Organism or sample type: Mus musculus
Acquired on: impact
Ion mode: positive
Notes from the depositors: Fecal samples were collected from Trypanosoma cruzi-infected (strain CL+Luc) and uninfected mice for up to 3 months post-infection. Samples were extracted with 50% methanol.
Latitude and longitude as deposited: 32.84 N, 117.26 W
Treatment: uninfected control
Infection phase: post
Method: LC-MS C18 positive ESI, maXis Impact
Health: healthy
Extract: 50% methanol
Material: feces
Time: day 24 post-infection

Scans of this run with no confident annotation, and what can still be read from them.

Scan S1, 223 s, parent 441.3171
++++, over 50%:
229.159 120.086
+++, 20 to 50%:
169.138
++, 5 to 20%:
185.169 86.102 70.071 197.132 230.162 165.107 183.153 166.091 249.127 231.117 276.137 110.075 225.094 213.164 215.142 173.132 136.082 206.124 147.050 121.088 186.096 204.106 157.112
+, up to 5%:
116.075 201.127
Candidate ion formulas, none certain: C24H45N2O3S+ 0.17.

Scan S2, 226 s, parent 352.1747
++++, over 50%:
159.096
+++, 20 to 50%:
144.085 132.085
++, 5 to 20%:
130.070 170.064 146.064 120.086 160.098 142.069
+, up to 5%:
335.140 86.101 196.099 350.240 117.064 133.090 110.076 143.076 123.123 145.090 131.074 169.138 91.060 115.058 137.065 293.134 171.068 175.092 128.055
Candidate ion formulas, none certain: C14H30N3O3S2+ 0.10.

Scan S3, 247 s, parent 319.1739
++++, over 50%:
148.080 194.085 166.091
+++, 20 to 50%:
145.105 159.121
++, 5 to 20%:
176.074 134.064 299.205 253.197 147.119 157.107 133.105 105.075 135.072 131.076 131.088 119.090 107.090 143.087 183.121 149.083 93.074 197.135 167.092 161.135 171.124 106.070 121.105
Not annotated.

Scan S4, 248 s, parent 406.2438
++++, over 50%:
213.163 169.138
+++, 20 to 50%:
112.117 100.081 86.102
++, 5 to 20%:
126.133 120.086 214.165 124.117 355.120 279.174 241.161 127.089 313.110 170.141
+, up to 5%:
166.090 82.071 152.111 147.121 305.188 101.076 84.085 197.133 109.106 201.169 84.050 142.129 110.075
Ion formula probably C17H37NNaO8+. Another ion of the same compound would help confirm this. Some main peaks are unassigned, so the spectrum may be mixed.

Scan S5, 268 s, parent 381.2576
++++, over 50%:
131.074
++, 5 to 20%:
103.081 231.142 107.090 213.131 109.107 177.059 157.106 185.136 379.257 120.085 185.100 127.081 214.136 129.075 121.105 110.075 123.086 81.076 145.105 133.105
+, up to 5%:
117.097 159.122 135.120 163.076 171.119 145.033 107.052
Candidate ion formulas, none certain: C21H37N2O2S+ 0.09.

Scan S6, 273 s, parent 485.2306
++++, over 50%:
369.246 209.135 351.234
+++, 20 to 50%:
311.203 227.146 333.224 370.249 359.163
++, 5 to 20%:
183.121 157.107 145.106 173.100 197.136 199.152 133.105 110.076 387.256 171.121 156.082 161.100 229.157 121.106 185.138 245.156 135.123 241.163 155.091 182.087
Ion formula probably C24H38O8P+. Some main peaks are unassigned, so the spectrum may be mixed.

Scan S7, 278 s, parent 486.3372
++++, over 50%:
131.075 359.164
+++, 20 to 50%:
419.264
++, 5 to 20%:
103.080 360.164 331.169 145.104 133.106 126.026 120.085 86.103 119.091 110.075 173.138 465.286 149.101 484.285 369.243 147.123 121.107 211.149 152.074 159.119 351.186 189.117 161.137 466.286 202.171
Not annotated.

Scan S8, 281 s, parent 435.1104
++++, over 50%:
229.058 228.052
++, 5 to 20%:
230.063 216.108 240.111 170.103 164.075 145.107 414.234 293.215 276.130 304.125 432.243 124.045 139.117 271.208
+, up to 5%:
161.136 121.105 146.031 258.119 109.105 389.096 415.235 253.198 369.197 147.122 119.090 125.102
Candidate ion formulas, none certain: C20H18F3N4O2S+ 0.36.

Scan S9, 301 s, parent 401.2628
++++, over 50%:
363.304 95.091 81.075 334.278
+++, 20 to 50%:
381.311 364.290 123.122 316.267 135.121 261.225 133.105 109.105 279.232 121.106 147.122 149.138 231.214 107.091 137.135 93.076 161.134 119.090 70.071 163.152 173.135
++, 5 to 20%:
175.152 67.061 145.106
Unknown.

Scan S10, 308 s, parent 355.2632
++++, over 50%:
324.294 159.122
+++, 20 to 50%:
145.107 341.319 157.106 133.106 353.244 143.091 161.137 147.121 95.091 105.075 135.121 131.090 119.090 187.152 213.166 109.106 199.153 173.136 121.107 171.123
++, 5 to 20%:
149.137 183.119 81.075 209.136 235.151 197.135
Ion formula probably C24H35O2+. Some main peaks are unassigned, so the spectrum may be mixed.

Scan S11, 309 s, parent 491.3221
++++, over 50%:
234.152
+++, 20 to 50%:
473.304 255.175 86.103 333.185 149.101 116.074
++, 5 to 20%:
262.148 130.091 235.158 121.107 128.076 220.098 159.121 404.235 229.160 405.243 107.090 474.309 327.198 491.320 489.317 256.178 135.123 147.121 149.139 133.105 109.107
No annotation.

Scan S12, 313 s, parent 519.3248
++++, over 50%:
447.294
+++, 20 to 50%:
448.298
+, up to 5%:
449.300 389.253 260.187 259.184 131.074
Candidate ion formulas, none certain: C32H43N2O4+ 0.18.

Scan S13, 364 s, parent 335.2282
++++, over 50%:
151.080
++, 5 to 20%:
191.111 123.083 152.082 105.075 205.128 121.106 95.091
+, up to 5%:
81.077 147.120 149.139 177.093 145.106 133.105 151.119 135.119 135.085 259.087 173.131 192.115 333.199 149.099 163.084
Candidate ion formulas, none certain: C17H35O4S+ 0.09.

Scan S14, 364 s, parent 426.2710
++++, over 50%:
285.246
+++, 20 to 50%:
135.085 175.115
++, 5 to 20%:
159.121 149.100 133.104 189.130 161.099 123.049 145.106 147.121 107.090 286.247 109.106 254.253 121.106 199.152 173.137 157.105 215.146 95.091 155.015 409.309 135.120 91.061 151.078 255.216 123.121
Candidate ion formulas, none certain: C23H40NO4S+ 0.08.

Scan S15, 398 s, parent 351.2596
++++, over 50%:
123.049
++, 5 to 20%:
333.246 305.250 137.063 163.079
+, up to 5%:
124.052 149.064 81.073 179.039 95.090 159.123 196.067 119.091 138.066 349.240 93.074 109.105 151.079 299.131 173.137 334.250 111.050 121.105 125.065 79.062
Candidate ion formulas, none certain: C18H39O4S+ 0.61. If right, neutral C18H38O4S, [M+H]+. Assuming C18H39O4S+: fragments: 333.246 C18H37O3S+, 163.079 C7H15O2S+, 149.064 C6H13O2S+, 137.063 C5H13O2S+, 123.049 C4H11O2S+.

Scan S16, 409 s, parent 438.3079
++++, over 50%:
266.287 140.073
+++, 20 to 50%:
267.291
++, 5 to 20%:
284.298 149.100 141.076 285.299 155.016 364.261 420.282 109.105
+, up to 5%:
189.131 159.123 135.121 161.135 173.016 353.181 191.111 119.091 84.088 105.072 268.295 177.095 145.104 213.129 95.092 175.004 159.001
Candidate ion formulas, none certain: C25H44NO3S+ 0.11.

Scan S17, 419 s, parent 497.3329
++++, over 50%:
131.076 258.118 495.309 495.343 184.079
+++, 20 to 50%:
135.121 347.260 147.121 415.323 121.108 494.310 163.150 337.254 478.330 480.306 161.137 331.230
Precursor loses NH3 to 480.306.

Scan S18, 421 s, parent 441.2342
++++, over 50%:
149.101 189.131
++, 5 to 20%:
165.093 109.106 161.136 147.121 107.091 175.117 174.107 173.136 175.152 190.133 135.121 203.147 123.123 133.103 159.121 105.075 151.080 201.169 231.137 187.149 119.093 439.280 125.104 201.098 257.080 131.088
Candidate ion formulas, none certain: C23H37O6S+ 0.14.

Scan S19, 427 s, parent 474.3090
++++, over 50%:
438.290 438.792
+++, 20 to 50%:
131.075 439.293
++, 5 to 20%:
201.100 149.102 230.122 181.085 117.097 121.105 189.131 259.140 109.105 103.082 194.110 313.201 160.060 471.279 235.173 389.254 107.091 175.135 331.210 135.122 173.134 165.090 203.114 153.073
Precursor loses 2 H2O to 438.290.
